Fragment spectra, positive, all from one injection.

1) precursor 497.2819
(133.0866,3.6)
(184.0734,4.8)
(322.3505,3.3)
(441.2194,29.6) <C20H33N4O5S+ loss of C4H8>
(442.2239,7.3)
(497.2809,100.0) <C24H41N4O5S+ (precursor)>
Best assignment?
Tentatively Cc1c(C)c(S(=O)(=O)NC(N)=NCCCC(N)C(=O)OC(C)(C)C)c(C)c2c1OC(C)(C)CC2 (C24H40N4O5S, [M+H]+). This scan alone may not settle the call. Estimated probability 0.51. Retention time: 7.9 min.
Ranked candidates for C24H40N4O5S [M+H]+: Cc1c(C)c(S(=O)(=O)NC(N)=NCCCC(N)C(=O)OC(C)(C)C)c(C)c2c1OC(C)(C)CC2 (51%) | none of these (49%)

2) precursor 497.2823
(89.0612,2.5)
(133.0859,5.4)
(184.0753,4.3)
(322.3466,2.7)
(385.1525,2.3)
(441.2205,25.9) <C24H35NaO4P+ loss of C4H8>
(442.2181,8.3)
(497.2834,100.0) <C28H43NaO4P+ (precursor)>
Annotation?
Tentatively bis(2,4-ditert-butylphenyl) hydrogen phosphate, CC(C)(C)c1ccc(OP(=O)(O)Oc2ccc(C(C)(C)C)cc2C(C)(C)C)c(C(C)(C)C)c1 (C28H43O4P, [M+Na]+). Class: Organic phosphoric acids and derivatives. This ion alone may not settle the call. Estimated probability 0.54. Retention time: 7.9 min.

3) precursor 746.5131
(107.0861,2.9)
(109.1038,3.8)
(120.9659,7.6)
(135.1169,3.4)
(145.9980,4.4) <C2H6NNaO3P+>
(149.1356,2.9)
(164.0079,19.2) <C2H8NNaO4P+>
(184.0735,100.0)
(185.0785,7.9)
(203.1824,4.3)
(269.2341,2.9)
(279.2693,10.2) <C19H35O+>
(361.2746,23.0)
(362.2791,6.2)
(364.2632,3.0)
(385.2745,21.2)
(386.2802,4.1)
(390.2766,5.3)
(463.2273,4.0)
(560.5016,4.3) <C34H67NNaO3+>
(583.5089,4.0)
(601.5232,3.0)
(602.5286,16.3)
(603.5325,9.4)
(605.4910,7.4) <C39H66NaO3+>
(605.5449,3.8)
(606.4948,4.4)
(609.5313,8.0)
(684.4968,3.1)
(703.4716,25.7) <C39H69NaO7P+ loss of C2H5N>
(704.4772,13.0) <C39H70NaO7P+•>
(705.4794,3.4)
(744.5045,21.2)
(744.5959,3.5)
(745.0020,25.7)
(746.5136,23.4) <C41H74NNaO7P+ (precursor)>
Annotation?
Tentative composition C41H74NNaO7P+. Estimated probability 0.59. Retention time: 8.1 min.

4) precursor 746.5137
(91.0562,3.0)
(93.0717,4.3)
(95.0849,3.7)
(97.0661,4.8) <C6H9O+>
(107.0857,3.5)
(120.9671,9.8)
(135.1170,3.1)
(145.9966,2.8)
(164.0088,15.0) <C2H8NNaO4P+>
(184.0736,100.0)
(185.0775,4.5)
(203.1795,3.7)
(279.2704,8.3) <C19H35O+>
(280.2738,3.1)
(361.2759,26.4) <C23H37O3+>
(362.2781,2.9)
(385.2754,14.4) <C25H37O3+>
(390.2798,3.9)
(463.2245,9.1) <C23H37NaO6P+>
(560.4991,3.7)
(601.5140,5.2)
(602.5234,18.2)
(603.5306,9.1)
(605.4927,7.4) <C39H66NaO3+>
(605.5485,4.4)
(606.5002,3.3)
(607.5054,3.2)
(609.5234,5.7) <C39H70NaO3+>
(684.4942,4.2)
(703.4713,29.9) <C39H69NaO7P+ loss of C2H5N>
(704.4752,9.0)
(705.4755,3.7)
(744.4941,14.4)
(744.5829,3.1)
(745.0008,14.6)
(746.5099,21.2) <C41H74NNaO7P+ (precursor)>
What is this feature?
Tentative composition C41H74NNaO7P+. Estimated probability 0.59. Retention time: 8.1 min.

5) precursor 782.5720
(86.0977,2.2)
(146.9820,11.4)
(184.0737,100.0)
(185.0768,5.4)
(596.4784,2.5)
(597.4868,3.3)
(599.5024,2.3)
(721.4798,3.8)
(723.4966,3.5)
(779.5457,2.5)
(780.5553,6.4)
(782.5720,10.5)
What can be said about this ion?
Tentative composition C44H81NO8P+. Class: Glycerophospholipids. Estimated probability 0.70. Retention time: 8.3 min.

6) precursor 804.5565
(86.0971,12.4) <C5H12N+>
(95.0867,2.1)
(146.9820,100.0) <C2H5NaO4P+>
(164.9926,6.2) <C2H7NaO5P+>
(184.0736,52.1)
(185.0767,2.2)
(263.2378,4.0)
(465.2417,5.3)
(599.5076,17.6) <C39H67O4+>
(600.5108,7.8)
(601.5217,6.6)
(602.5285,2.2)
(603.5390,7.4) <C39H71O4+>
(619.4755,3.3)
(621.4890,49.2)
(622.4923,20.8)
(623.5031,14.3)
(624.5068,5.2)
(625.5202,16.4)
(626.5203,4.0)
(745.4821,40.9) <C41H71NaO8P+ loss of C3H9N>
(746.4844,17.6)
(747.4954,14.9) <C41H73NaO8P+ loss of C3H7N>
(748.5002,5.1)
(749.5119,14.0)
(750.5139,3.9)
(802.5428,2.8)
(804.5552,64.3) <C44H80NNaO8P+ (precursor)>
Best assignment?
Tentatively the lipid PC 36:4 (C44H80NO8P, [M+Na]+). Estimated probability 0.60. Retention time: 8.4 min.

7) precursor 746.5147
(91.0555,3.7)
(93.0703,3.2)
(95.0860,7.3) <C7H11+>
(97.0648,4.1) <C6H9O+>
(120.9662,6.4)
(121.1020,4.4) <C9H13+>
(123.1169,3.6)
(129.0556,3.2)
(133.1009,3.5)
(135.1158,3.3)
(164.0081,16.3) <C2H8NNaO4P+>
(184.0735,100.0)
(185.0767,8.0)
(203.1804,6.9) <C15H23+>
(269.2240,4.9)
(279.2679,7.1)
(305.2859,3.7)
(330.2783,4.2)
(361.2755,60.6) <C23H37O3+>
(362.2787,5.5)
(385.2746,5.5)
(387.2914,8.5) <C25H39O3+>
(390.2795,13.7)
(463.2265,8.3) <C23H37NaO6P+>
(583.5112,5.4)
(601.5200,7.3)
(602.5249,25.7)
(603.5338,9.0)
(605.4942,10.5)
(605.5488,4.2)
(606.5010,3.3)
(609.5327,10.4)
(703.4702,27.8) <C39H69NaO7P+ loss of C2H5N>
(704.4755,10.5)
(705.4771,3.2)
(746.5146,24.2) <C41H74NNaO7P+ (precursor)>
Annotation?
Tentative composition C41H74NNaO7P+. Estimated probability 0.59. Retention time: 8.6 min.

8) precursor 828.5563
(86.0970,9.7) <C5H12N+>
(124.9982,2.2)
(145.1023,2.4)
(146.9822,33.2) <C2H5NaO4P+>
(164.9907,2.7)
(184.0733,100.0)
(185.0773,4.3)
(305.9816,9.5)
(623.5075,11.3) <C41H67O4+>
(624.5105,4.9)
(645.4872,51.7)
(646.4945,27.0)
(647.5008,5.2)
(649.5167,3.6)
(650.5266,3.8)
(650.5887,2.1)
(768.4856,4.4)
(769.3926,2.8)
(769.4818,45.3) <C43H71NaO8P+ loss of C3H9N>
(770.4885,23.3) <C43H72NaO8P+•>
(771.4905,5.5)
(773.5170,4.7)
(774.5191,2.7)
(826.5884,2.1)
(828.5547,51.6) <C46H80NNaO8P+ (precursor)>
What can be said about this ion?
Tentative composition C46H80NNaO8P+. Class: Glycerophospholipids. Estimated probability 0.89. Retention time: 8.7 min.

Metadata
Organism: Mus musculus
Mass spectrometer: impact
Preparation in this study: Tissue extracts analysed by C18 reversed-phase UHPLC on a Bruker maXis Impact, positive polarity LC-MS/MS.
This injection: material: cervix; method: C18 RP-UHPLC positive maXis Impact
